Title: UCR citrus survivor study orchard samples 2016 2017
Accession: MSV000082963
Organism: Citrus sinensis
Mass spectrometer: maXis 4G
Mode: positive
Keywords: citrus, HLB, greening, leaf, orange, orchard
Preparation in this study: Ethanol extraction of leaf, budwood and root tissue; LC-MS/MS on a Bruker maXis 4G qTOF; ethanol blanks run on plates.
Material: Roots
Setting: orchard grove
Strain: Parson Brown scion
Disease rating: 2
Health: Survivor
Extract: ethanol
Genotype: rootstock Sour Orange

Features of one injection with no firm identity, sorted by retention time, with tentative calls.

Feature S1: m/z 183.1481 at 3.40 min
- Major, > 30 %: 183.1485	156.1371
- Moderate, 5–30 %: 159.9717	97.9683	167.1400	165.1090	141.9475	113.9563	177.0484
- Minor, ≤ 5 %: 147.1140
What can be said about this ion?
Tentative composition C10H19N2O+.

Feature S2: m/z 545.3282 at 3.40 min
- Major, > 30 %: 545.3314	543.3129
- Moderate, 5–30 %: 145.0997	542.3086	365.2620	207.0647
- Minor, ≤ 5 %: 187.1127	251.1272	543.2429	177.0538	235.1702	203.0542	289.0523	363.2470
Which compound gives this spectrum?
Small ions: 145.0997 C11H13+.

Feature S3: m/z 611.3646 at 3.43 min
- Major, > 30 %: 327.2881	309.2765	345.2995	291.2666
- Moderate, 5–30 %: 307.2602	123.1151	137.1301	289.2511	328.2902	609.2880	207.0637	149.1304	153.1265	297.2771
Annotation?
Small ions: 153.1265 C10H17O+. Candidate ion formulas, none certain: C35H51N2O7+, score 0.08.

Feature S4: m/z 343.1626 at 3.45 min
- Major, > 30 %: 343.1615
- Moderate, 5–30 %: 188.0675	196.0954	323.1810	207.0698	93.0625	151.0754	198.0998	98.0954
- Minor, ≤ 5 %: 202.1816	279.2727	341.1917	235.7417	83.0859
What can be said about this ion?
Ion formula C17H24N2NaO4+; adduct and structure open. Another ion of the same compound would help confirm this.

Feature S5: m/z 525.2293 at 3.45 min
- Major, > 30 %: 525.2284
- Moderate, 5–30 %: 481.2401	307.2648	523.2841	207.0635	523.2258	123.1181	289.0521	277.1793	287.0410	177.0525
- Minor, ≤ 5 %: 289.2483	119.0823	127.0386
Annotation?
Precursor loses CO2 to 481.2401. Small ions: 127.0386 C6H7O3+.

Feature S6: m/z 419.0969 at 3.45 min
- Major, > 30 %: 105.0331 [C7H5O+]
- Moderate, 5–30 %: 251.0548	279.0459	297.0587 [C13H13O8+]	401.0859
- Minor, ≤ 5 %: 81.0657	106.0339	414.6545	298.0651	95.0482	123.0442	353.0764	417.1807	111.0097
Which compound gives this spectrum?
Tentative composition C20H19O10+. A better scan would help confirm this. Confidence 0.80.

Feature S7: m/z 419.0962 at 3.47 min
- Major, > 30 %: 105.0325 [C7H5O+]
- Moderate, 5–30 %: 251.0531 [C12H11O6+]	106.0353	297.0590 [C13H13O8+]	123.0419	279.0499
- Minor, ≤ 5 %: 252.0574	401.0841	162.0527	145.1024	129.0193	85.0279	299.0649	402.0896
What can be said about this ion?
Tentative composition C20H19O10+. A better scan would help confirm this. Confidence 0.83.

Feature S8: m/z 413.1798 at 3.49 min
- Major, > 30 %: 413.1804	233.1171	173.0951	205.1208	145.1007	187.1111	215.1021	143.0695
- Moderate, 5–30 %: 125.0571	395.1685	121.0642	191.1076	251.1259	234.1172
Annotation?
Precursor loses H2O to 395.1685, C6H12O6 to 233.1171. Small ions: 145.1007 C11H13+, 143.0695 C7H11O3+, 121.0642 C8H9O+.

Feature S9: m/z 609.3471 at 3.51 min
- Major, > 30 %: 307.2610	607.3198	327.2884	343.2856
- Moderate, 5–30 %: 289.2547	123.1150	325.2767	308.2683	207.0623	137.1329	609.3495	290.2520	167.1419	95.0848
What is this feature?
Small ions: 167.1419 C11H19O+, 95.0848 C7H11+.

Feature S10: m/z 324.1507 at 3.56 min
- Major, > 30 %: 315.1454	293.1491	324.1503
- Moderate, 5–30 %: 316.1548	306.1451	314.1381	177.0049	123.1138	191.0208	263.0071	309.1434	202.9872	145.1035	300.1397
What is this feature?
No confident match or formula.

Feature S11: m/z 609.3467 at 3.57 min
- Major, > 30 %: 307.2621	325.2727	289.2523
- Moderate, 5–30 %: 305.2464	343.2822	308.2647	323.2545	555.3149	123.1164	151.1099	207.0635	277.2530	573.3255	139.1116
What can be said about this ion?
Precursor loses 3 H2O to 555.3149. Small ions: 123.1164 C9H15+.

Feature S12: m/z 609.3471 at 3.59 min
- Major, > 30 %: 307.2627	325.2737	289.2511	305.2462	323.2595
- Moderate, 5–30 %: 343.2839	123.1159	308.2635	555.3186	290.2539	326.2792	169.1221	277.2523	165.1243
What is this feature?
Small ions: 123.1159 C9H15+.

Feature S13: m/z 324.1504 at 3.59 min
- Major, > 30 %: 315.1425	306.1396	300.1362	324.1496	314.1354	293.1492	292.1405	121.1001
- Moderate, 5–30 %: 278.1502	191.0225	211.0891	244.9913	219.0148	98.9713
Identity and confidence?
Precursor loses H2O to 306.1396. Small ions: 121.1001 C9H13+.

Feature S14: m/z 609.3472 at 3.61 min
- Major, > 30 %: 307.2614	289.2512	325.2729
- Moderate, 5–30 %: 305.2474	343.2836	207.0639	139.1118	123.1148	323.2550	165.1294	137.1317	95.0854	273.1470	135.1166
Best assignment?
Small ions: 137.1317 C10H17+, 95.0854 C7H11+.

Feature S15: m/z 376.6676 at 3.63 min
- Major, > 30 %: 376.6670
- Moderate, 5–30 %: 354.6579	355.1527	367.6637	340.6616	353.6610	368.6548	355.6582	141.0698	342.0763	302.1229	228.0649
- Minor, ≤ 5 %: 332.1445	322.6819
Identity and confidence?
Reads as inorganic or metal-containing ion. A better scan would help confirm this. Confidence 0.50.

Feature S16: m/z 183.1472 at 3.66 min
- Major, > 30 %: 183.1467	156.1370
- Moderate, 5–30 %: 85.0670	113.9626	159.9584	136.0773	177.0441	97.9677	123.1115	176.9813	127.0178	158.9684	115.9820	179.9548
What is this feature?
Precursor loses HCN to 156.1370. Small ions: 156.1370 C9H18NO+.

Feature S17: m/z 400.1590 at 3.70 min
- Major, > 30 %: 134.0584 [C8H8NO+]
- Moderate, 5–30 %: 400.1595 [C18H26NO9+ (precursor)]	296.1131	135.0612
- Minor, ≤ 5 %: 152.0674	297.1119	127.0379	278.1035	314.1214
What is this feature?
Tentative composition C18H26NO9+. Confidence 0.58.
Possible structures for C18H25NO9 [M+H]+ (probability): CNc1ccccc1C(=O)OCC1OC(OC(C)(C)C(=O)O)C(O)C(O)C1O (in silico) 0.11; something else 0.89

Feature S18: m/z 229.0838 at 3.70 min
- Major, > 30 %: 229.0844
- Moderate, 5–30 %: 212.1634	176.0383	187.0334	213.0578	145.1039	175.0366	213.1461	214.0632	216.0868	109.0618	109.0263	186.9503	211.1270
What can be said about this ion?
Ion formula C14H13O3+; adduct and structure open. A better scan would help confirm this.

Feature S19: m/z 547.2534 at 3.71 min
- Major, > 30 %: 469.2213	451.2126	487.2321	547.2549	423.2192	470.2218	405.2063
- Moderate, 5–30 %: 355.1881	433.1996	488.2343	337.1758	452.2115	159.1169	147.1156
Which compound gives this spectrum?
Tentative composition C29H39O10+. A better scan would help confirm this.

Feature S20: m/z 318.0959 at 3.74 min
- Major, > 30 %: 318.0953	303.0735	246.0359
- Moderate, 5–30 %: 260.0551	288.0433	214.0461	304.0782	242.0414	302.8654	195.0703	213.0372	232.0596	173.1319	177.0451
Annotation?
Tentative composition C16H16NO6+. A better scan would help confirm this.

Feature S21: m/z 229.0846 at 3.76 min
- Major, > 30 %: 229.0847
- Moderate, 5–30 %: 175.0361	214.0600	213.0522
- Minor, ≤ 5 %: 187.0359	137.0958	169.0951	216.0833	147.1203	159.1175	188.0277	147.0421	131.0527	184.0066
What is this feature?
Tentative composition C14H13O3+.

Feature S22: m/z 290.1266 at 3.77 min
- Major, > 30 %: 290.1268 [C18H16N3O+ (precursor)]
- Moderate, 5–30 %: 130.0632 [C9H8N+]	233.1062 [C16H13N2+ loss of C2H3NO]
- Minor, ≤ 5 %: 234.1061	161.0660	206.0952 [C15H12N+ loss of C3H4N2O]	211.1322	132.0436 [C8H6NO+]	262.1379	121.1003	173.1345	259.0901	132.0656	271.0938
Identity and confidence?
Tentative composition C18H16N3O+. Confidence 0.58.
Possible structures for C18H15N3O [M+H]+ (probability): 2-(1H-indol-3-ylmethyl)-3-methyl-2,7-naphthyridin-1-one, Cc1cc2ccncc2c(=O)n1Cc1c[nH]c2ccccc12 0.15; something else 0.85

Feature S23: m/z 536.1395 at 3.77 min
- Major, > 30 %: 288.0836 [C15H14NO5+]	536.1379 [C24H26NO13+ (precursor)]
- Moderate, 5–30 %: 289.0886	271.1422	273.0588 [C11H13O8+]	433.1962	289.1525	453.1679
- Minor, ≤ 5 %: 375.1063	148.0740 [C9H10NO+]	221.0795 [C12H13O4+]	161.1304	281.0779	434.1992
What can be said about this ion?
Tentative composition C24H26NO13+. A better scan would help confirm this. Confidence 0.65.

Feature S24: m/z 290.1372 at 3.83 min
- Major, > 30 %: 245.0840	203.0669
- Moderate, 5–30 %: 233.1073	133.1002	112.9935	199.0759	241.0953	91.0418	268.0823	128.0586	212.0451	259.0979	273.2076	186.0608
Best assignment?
Tentative composition C16H20NO4+. A better scan would help confirm this. Much of the strong signal is not assigned to this ion.

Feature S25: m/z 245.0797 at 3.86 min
- Major, > 30 %: 245.0798 [C14H13O4+ (precursor)]
- Moderate, 5–30 %: 203.0690 [C12H11O3+ loss of C2H2O]	212.0467	230.0564 [C13H10O4+•]	227.0716
- Minor, ≤ 5 %: 187.0392	204.0705	213.0509	184.0509	215.0307	188.0405	160.0540	117.0686	128.0607
Best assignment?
Ion formula C14H13O4+; adduct and structure open. A better scan would help confirm this. Confidence 0.97.
Possible structures for C14H12O4 [M+H]+ (probability): Suberenone, COc1cc2oc(=O)ccc2cc1C=CC(C)=O 0.16; 7-methoxy-8-[(E)-3-oxobut-1-enyl]chromen-2-one, COc1ccc2ccc(=O)oc2c1C=CC(C)=O 0.08; something else 0.76

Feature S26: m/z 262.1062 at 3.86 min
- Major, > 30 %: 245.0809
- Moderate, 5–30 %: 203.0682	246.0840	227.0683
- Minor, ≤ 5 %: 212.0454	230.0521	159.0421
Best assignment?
Tentative composition C14H16NO4+. Another ion of the same compound would help confirm this.

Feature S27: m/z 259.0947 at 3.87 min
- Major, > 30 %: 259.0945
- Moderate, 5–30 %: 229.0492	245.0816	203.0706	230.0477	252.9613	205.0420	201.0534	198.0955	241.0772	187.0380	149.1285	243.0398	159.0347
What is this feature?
Tentative composition C15H15O4+.

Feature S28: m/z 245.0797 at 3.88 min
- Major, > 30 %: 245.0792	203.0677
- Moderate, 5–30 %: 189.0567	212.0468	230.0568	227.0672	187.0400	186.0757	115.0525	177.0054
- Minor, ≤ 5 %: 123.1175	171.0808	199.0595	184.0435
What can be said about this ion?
Ion formula C14H13O4+; adduct and structure open.

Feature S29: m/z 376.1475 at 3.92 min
- Major, > 30 %: 376.1471 [C18H22N3O6+ (precursor)]
- Moderate, 5–30 %: 130.0640 [C9H8N+]
- Minor, ≤ 5 %: 170.0581 [C11H8NO+]	131.0685	268.0997	323.1068	327.1257	262.1035	362.1493	374.1206	246.0943	271.1097	366.6796	280.0663
What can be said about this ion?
C18H22N3O6+; most likely C18H21N3O6 as [M+H]+. No structure assigned. A better scan would help confirm this. Confidence 0.76.
Possible structures for C18H21N3O6 [M+H]+ (probability): CC(NC(=O)CCC(NC(=O)Cc1c[nH]c2ccccc12)C(=O)O)C(=O)O (in silico) 0.08; CCOC(=O)C(NC(=O)C(Cc1c[nH]c2ccccc12)=NO)C(=O)OCC 0.03; something else 0.89
